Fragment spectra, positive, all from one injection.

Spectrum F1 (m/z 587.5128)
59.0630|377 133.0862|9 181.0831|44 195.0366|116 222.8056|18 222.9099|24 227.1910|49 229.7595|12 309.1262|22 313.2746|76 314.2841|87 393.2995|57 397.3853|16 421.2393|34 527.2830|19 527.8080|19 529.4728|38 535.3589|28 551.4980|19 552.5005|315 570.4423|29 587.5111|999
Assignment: Tentative composition C37H67N2O3+. Another ion of the same compound would help confirm this. Elutes at 8.5 min.

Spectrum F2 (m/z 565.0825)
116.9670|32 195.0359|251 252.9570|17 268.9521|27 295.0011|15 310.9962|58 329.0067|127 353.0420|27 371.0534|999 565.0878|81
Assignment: Formula candidates: C27H22N2O8PS+ (100% of fragment height). Elutes at 4.6 min.

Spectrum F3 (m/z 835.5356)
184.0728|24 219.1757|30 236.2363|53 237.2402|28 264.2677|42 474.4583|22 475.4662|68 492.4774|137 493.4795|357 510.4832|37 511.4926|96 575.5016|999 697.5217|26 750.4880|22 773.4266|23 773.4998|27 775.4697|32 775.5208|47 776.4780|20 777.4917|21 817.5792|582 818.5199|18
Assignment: Likely formula C43H79O13P ([M+H]+, ion C43H80O13P+). Confidence 0.89. Elutes at 5.3 min.
Annotated peaks: 493.4795 C36H61+; 575.5016 C37H67O4+

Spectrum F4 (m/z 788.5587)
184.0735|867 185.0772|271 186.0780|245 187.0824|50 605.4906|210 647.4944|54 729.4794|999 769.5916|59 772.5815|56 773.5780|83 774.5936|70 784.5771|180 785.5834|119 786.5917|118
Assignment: Tentative composition C44H80NNaO7P+. Another ion of the same compound would help confirm this. Confidence 0.53. Elutes at 6.7 min.
Annotated peaks: 729.4794 C41H71NaO7P+ (C3H9N lost)

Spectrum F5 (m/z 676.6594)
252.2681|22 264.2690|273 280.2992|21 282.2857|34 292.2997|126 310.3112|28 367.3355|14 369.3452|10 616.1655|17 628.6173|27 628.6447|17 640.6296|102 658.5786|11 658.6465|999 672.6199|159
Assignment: A weak lead: Cer 44:2;O2, C44H85NO3, [M+H]+. Confidence 0.57. Elutes at 9.0 min.
Annotated peaks: 264.2690 C18H34N+; 292.2997 C20H38N+; 658.6465 C44H84NO2+ (H2O lost)

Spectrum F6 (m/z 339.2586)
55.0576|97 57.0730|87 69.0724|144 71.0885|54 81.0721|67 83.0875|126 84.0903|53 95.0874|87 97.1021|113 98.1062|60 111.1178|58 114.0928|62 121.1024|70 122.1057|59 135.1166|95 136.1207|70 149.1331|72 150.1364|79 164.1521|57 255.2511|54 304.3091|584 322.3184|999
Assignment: Small ions: 149.1331 C11H17+, 121.1024 C9H13+, 114.0928 C6H12NO+, 111.1178 C8H15+, 97.1021 C7H13+. Elutes at 4.6 min.

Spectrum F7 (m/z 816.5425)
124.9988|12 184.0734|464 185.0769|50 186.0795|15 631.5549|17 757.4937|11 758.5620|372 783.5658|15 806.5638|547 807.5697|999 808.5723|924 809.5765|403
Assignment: Tentative composition C47H77NO8P+. The selected precursor is its M+2 isotope peak. Elutes at 6.2 min.

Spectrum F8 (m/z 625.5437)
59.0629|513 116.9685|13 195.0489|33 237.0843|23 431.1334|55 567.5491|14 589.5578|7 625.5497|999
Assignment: Tentative composition C37H73N2O5+. Another ion of the same compound would help confirm this. Elutes at 7.6 min.

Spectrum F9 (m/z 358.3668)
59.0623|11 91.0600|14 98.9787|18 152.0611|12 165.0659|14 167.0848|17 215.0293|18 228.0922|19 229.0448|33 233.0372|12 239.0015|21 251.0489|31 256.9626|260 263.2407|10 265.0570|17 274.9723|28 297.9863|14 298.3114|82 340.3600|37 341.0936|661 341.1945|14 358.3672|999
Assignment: Tentative composition C22H48NO2+. Elutes at 3.8 min.

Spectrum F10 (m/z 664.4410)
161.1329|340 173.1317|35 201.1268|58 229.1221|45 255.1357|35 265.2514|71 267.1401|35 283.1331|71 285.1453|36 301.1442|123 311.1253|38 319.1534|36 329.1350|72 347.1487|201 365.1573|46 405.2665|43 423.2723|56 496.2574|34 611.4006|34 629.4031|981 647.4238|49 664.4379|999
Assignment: Tentative composition C37H62NO9+. Confidence 0.64. Elutes at 3.7 min.
Annotated peaks: 161.1329 C12H17+; 201.1268 C14H17O+; 229.1221 C15H17O2+; 265.2514 C18H33O+; 283.1331 C18H19O3+; 301.1442 C18H21O4+; 329.1350 C26H17+; 347.1487 C19H23O6+; 365.1573 C19H25O7+; 405.2665 C24H37O5+; 423.2723 C24H39O6+; 629.4031 C37H57O8+ (H2O + NH3 lost); 664.4379 C37H62NO9+ precursor

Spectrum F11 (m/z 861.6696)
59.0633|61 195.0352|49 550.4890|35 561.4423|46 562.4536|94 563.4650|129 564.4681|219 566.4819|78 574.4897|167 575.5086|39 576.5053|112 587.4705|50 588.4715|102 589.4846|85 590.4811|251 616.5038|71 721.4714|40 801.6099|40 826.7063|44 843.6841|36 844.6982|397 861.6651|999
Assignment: Tentative composition C50H95NaO7P+. Another ion of the same compound would help confirm this. Confidence 0.59. Elutes at 9.1 min.
Annotated peaks: 575.5086 C37H67O4+; 801.6099 C47H87NaO6P+ (C3H8O lost); 861.6651 C50H95NaO7P+ precursor

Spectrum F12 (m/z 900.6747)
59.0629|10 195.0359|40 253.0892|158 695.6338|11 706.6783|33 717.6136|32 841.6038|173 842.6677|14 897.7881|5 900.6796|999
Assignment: Likely formula C52H96NO7P ([M+Na]+, ion C52H96NNaO7P+). Likely class: Glycerophospholipids. Confidence 0.74. Elutes at 8.5 min.
Annotated peaks: 841.6038 C49H87NaO7P+ (C3H9N lost); 900.6796 C52H96NNaO7P+ precursor

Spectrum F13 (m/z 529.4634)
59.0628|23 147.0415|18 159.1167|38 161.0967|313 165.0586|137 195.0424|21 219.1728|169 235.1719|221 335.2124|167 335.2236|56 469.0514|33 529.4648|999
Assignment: Formula candidates: C32H65O3S+ (49% of fragment height). Small ions: 159.1167 C12H15+. Elutes at 9.0 min.

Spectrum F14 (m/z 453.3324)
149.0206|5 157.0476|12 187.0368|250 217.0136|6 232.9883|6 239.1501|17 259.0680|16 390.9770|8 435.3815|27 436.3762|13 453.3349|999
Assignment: A weak lead: MG 22:0, C25H50O4, [M+K]+. Another ion of the same compound would help confirm this. Confidence 0.63. Elutes at 5.6 min.
Annotated peaks: 187.0368 C6H12KO4+; 453.3349 C25H50KO4+ precursor

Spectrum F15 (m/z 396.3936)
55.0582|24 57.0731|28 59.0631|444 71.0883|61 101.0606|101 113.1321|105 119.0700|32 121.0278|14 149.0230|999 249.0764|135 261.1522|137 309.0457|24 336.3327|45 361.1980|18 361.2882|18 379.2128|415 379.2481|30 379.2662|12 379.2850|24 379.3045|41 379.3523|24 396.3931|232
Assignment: Small ions: 113.1321 C8H17+, 101.0606 C5H9O2+. Elutes at 4.3 min.

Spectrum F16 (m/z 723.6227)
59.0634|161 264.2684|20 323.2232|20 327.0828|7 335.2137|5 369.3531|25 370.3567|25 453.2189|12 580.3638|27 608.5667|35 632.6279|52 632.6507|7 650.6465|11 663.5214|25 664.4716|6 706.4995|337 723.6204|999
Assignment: Tentative composition C43H83N2O6+. Another ion of the same compound would help confirm this. Elutes at 8.9 min.

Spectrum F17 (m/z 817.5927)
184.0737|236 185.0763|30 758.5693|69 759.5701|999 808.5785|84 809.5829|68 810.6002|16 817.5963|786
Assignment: A weak lead: PC O-40:8, C48H82NO7P, [M+H]+. The selected precursor is its M+1 isotope peak. Confidence 0.56. Elutes at 6.6 min.

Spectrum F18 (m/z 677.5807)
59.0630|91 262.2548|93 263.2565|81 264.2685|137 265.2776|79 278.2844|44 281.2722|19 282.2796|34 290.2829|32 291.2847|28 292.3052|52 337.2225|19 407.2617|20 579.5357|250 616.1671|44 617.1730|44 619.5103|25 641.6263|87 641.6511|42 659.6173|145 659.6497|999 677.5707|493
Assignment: Tentative composition C41H77N2O5+. Another ion of the same compound would help confirm this. Elutes at 9.0 min.

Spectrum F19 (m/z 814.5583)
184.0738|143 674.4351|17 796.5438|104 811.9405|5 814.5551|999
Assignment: Likely formula C44H80NO10P ([M+H]+, ion C44H81NO10P+). Confidence 0.80. Elutes at 4.3 min.
Annotated peaks: 184.0738 C5H15NO4P+; 674.4351 C35H65NO9P+; 796.5438 C44H79NO9P+ (H2O lost); 814.5551 C44H81NO10P+ precursor

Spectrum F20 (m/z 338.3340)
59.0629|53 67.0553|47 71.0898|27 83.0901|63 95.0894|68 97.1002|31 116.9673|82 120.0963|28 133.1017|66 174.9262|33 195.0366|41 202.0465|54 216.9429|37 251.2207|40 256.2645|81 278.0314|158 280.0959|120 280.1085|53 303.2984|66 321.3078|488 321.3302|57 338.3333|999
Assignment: Losses from the precursor: NH3 to 321.3078, H2O + NH3 to 303.2984. Small ions: 133.1017 C10H13+, 97.1002 C7H13+, 67.0553 C5H7+. Elutes at 4.0 min.

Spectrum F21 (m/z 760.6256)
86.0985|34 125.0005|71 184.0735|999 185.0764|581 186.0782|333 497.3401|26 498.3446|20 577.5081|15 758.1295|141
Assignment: Tentative composition C43H87NO7P+. This scan alone may not settle the call. Elutes at 6.3 min.

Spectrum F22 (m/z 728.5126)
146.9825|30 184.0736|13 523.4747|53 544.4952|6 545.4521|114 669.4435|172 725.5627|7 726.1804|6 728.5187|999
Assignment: Likely formula C38H76NO8P ([M+Na]+, ion C38H76NNaO8P+). Likely class: Glycerophospholipids. Confidence 0.75. Elutes at 6.1 min.
Annotated peaks: 146.9825 C2H5NaO4P+; 669.4435 C35H67NaO8P+ (C3H9N lost); 728.5187 C38H76NNaO8P+ precursor

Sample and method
Source: Homo sapiens
Sample: material: fasted plasma; method: positive mode QTOF; clinical group: healthy control
Data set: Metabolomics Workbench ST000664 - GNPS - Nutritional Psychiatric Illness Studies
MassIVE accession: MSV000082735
